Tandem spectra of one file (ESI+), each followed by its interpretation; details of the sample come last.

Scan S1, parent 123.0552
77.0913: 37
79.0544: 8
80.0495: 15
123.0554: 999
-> C6H7N2O+; most likely C6H6N2O as [M+H]+. No structure assigned.

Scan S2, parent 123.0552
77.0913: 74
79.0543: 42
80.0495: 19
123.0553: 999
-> C6H7N2O+; most likely C6H6N2O as [M+H]+. No structure assigned.

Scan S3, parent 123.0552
77.0913: 66
79.0543: 24
80.0495: 146 (C5H6N+ loss of HNCO)
96.0444: 37 (C5H6NO+ loss of HCN)
106.0286: 10 (C6H4NO+ loss of NH3)
123.0554: 999 (C6H7N2O+ precursor)
-> [M+H]+ of C6H6N2O; best candidate, uncertain: Nicotinamide, NC(=O)c1cccnc1. (p = 0.58).
Chance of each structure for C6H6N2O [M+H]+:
Nicotinamide, NC(=O)c1cccnc1: 58%
Isonicotinamide, NC(=O)c1ccncc1: 9%
not listed: 33%

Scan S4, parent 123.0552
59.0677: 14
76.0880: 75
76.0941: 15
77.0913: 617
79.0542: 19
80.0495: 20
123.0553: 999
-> Tentative composition C6H7N2O+.

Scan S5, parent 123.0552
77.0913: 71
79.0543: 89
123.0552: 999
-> Ion formula C6H7N2O+; adduct and structure open.

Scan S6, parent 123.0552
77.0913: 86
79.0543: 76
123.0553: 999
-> Ion formula C6H7N2O+; adduct and structure open.

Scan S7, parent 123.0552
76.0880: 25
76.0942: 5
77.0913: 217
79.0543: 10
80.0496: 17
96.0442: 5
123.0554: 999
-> Tentative composition C6H7N2O+.

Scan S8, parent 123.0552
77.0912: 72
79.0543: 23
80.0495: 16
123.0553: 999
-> C6H7N2O+; most likely C6H6N2O as [M+H]+. No structure assigned.
